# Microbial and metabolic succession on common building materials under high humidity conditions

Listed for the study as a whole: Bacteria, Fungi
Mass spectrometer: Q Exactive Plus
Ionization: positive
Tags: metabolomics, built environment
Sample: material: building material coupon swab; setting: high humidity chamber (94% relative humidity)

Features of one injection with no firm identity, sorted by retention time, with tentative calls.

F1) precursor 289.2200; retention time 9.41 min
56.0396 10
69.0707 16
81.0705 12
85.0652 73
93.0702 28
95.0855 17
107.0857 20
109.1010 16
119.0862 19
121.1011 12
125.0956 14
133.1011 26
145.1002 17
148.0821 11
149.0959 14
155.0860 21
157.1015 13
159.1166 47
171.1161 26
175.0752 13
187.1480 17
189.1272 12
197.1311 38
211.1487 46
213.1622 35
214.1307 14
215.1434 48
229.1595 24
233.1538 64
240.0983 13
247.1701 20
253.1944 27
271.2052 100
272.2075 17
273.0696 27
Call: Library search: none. No formula scored well. Fragments with one fitting formula: 85.0652 C5H9O+, 81.0705 C6H9+.

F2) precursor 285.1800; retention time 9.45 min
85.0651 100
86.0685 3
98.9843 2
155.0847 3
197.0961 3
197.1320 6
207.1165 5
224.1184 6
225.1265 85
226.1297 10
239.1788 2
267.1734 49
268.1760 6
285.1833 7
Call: Ion formula probably C14H25N2O4+.

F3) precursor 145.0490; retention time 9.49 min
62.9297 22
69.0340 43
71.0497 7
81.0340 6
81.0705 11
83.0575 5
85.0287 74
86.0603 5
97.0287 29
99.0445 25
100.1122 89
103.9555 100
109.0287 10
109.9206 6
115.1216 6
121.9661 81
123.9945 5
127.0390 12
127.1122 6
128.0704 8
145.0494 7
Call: Ion formula C6H9O4+; adduct and structure open. Much of the strong signal is not assigned to this ion.

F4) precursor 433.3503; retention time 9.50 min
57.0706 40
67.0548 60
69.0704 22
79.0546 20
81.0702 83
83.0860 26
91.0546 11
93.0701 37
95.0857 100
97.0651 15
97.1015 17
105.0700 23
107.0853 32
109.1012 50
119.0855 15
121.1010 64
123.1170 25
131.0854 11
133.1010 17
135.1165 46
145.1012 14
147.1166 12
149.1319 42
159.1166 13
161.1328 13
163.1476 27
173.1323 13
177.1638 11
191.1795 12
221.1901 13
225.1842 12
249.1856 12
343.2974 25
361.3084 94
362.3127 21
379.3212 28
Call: C24H49O6+; most likely C24H48O6 as [M+H]+. No structure assigned. (p = 0.76).
Candidates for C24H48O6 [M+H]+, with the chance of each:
CCCCCCCC(O)C(O)CCC(O)C(O)CCCCCCCCCCC(=O)O (in silico), p=6%
Tetrasclerol F, CCCCCCCCCC(O)C(O)CCC(O)C(O)CCCCCCCCC(=O)O, p=4%
not listed, p=90%
Fragment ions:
379.3212: C24H43O3+ (3 H2O lost)
361.3084: C24H41O2+ (H8O4 lost)
225.1842: C14H25O2+
221.1901: C15H25O+
191.1795: C14H23+
177.1638: C13H21+
173.1323: C13H17+
163.1476: C12H19+
161.1328: C12H17+
159.1166: C12H15+
149.1319: C11H17+
147.1166: C11H15+
145.1012: C11H13+
135.1165: C10H15+
133.1010: C10H13+
131.0854: C10H11+
123.1170: C9H15+
121.1010: C9H13+
119.0855: C9H11+
109.1012: C8H13+
107.0853: C8H11+
105.0700: C8H9+
97.1015: C7H13+
97.0651: C6H9O+
95.0857: C7H11+
93.0701: C7H9+
91.0546: C7H7+
83.0860: C6H11+
81.0702: C6H9+
79.0546: C6H7+
69.0704: C5H9+
67.0548: C5H7+
57.0706: C4H9+

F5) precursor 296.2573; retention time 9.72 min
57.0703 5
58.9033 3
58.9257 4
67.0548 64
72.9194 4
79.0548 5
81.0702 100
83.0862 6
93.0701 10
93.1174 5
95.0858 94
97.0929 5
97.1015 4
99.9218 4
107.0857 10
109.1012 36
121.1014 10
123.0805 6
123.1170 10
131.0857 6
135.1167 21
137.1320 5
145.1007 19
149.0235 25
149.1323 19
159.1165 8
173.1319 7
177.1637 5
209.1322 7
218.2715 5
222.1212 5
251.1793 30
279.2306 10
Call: Tentatively the lipid FA 16:3 ethyl ester (C18H30O2, [M+NH4]+). (p = 0.50).
Fragment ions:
279.2306: C18H31O2+ (NH3 lost)
177.1637: C13H21+
159.1165: C12H15+
149.1323: C11H17+
145.1007: C11H13+
137.1320: C10H17+
135.1167: C10H15+
131.0857: C10H11+
123.1170: C9H15+
123.0805: C8H11O+
121.1014: C9H13+
109.1012: C8H13+
107.0857: C8H11+
97.1015: C7H13+
95.0858: C7H11+
93.0701: C7H9+
83.0862: C6H11+
81.0702: C6H9+
79.0548: C6H7+
67.0548: C5H7+
57.0703: C4H9+

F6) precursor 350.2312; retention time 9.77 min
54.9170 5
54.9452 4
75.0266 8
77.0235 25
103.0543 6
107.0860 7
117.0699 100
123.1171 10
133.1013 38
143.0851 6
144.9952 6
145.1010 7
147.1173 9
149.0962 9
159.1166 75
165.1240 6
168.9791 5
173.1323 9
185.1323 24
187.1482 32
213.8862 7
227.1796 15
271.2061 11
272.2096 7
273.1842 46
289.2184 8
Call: C20H32NO4+; most likely C20H28O4 as [M+NH4]+. No structure assigned. (p = 0.84).
Candidates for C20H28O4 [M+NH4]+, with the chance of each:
C=CC(O)C#CC#CC(O)C=CCCCCCCCCOC(C)=O, p=7%
CC(C)c1ccc2c(c1)C(OO)CC1C(C)(C(=O)O)CCCC21C, p=3%
not listed, p=90%
Fragment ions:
273.1842: C18H25O2+ (C2H7NO2 lost)
271.2061: C19H27O+ (CH5NO3 lost)
227.1796: C17H23+
187.1482: C14H19+
185.1323: C14H17+
173.1323: C13H17+
159.1166: C12H15+
149.0962: C10H13O+
147.1173: C11H15+
145.1010: C11H13+
143.0851: C11H11+
133.1013: C10H13+
123.1171: C9H15+
117.0699: C9H9+
107.0860: C8H11+
103.0543: C8H7+
77.0235: C2H5O3+

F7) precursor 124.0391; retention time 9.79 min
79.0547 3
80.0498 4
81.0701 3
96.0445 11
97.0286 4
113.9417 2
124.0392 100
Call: C6H6NO2+; most likely C6H5NO2 as [M+H]+. No structure assigned. (p = 0.89).
Candidates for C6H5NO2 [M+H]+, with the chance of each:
nicotinic acid, O=C(O)c1cccnc1, p=33%
Isonicotinic acid, O=C(O)c1ccncc1, p=7%
not listed, p=60%
Fragment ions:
124.0392: C6H6NO2+ precursor
97.0286: C5H5O2+ (HCN lost)
96.0445: C5H6NO+ (CO lost)
80.0498: C5H6N+ (CO2 lost)

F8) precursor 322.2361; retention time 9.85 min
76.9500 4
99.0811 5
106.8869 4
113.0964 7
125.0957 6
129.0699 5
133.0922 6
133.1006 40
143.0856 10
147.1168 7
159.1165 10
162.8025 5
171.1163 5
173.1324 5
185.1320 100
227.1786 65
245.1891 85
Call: Ion formula probably C19H32NO3+. (p = 0.87).
Fragment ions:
245.1891: C17H25O+ (C2H7NO2 lost)
227.1786: C17H23+ (C2H9NO3 lost)
173.1324: C13H17+
171.1163: C13H15+
159.1165: C12H15+
147.1168: C11H15+
143.0856: C11H11+
133.1006: C10H13+
129.0699: C10H9+
125.0957: C8H13O+
113.0964: C7H13O+
99.0811: C6H11O+
